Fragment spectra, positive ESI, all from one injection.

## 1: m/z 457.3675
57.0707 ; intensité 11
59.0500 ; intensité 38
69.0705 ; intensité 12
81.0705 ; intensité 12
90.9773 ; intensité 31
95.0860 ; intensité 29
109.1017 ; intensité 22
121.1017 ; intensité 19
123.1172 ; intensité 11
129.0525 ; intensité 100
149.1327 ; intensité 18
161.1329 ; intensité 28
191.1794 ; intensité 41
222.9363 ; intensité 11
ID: Likely formula C30H48O3 ([M+H]+, ion C30H49O3+). Estimated probability 0.95. Retention 2875 s.
Assigned peaks: 191.1794 C14H23+ | 161.1329 C12H17+ | 149.1327 C11H17+ | 123.1172 C9H15+ | 121.1017 C9H13+ | 109.1017 C8H13+ | 95.0860 C7H11+ | 81.0705 C6H9+ | 69.0705 C5H9+ | 59.0500 C3H7O+ | 57.0707 C4H9+
Chance of each structure for C30H48O3 [M+H]+: Oleanolic acid, CC1(C)CCC2(C(=O)O)CCC3(C)C(=CCC4C5(C)CCC(O)C(C)(C)C5CCC43C)C2C1 (0.12) | Dulcioic acid, CC1C(C(=O)O)CCC2(C)CCC3(C)C(=CCC4C5(C)CCC(O)C(C)(C)C5CCC43C)C12 (0.06) | Oleanolic Acid (Caryophyllin), CC1(C)CC(C(=O)O)C2CCC3(C)C(=CCC4C5(C)CCC(O)C(C)(C)C5CCC43C)C2C1 (0.06) | Katonic acid, CC1(C(=O)O)CCC2(C)CCC3(C)C(=CCC4C5(C)CCC(O)C(C)(C)C5CCC43C)C2C1 (0.05) | Ursolic acid (Malol), CC1CC(C(=O)O)C2CCC3(C)C(=CCC4C5(C)CCC(O)C(C)(C)C5CCC43C)C2C1C (0.05) | other (0.66)

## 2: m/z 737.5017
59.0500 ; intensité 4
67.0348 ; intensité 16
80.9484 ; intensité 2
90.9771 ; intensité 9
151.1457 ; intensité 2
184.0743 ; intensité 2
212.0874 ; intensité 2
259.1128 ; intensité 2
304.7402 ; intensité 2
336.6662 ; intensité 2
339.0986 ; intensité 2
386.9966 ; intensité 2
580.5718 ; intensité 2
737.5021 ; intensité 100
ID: Best ion formula, uncertain: C36H74NaO13+. Another ion of the same compound would help confirm this. Retention 2880 s.

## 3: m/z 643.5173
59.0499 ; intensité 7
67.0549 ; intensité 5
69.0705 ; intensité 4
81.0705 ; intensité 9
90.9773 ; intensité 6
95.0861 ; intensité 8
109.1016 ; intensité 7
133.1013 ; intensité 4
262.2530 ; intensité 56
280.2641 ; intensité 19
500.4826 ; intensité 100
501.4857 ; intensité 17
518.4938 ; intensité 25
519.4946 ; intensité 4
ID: [M+H]+ of C36H71N2O5P; a weak lead is CCCCCCCCCC=CCCC=CC(O)C(COP(=O)(O)CCN)NC(=O)CCCCCCCCCCCCCCC or something close to it. Estimated probability 0.52. Retention 2873 s.
Assigned peaks: 518.4938 C34H64NO2+ | 500.4826 C34H62NO+ | 280.2641 C18H34NO+ | 262.2530 C18H32N+ | 109.1016 C8H13+ | 95.0861 C7H11+ | 81.0705 C6H9+ | 69.0705 C5H9+ | 67.0549 C5H7+ | 59.0499 C3H7O+
Chance of each structure for C36H71N2O5P [M+H]+: CCCCCCCCCC=CCCC=CC(O)C(COP(=O)(O)CCN)NC(=O)CCCCCCCCCCCCCCC (0.38) | other (0.62)

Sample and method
Species: Bathymodiolus azoricus
Mass spectrometer: Q Exactive
Preparation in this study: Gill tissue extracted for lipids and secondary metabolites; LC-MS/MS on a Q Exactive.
Material: gill tissue
Data set: Bathymodiolus comp
Keywords: metabolomics
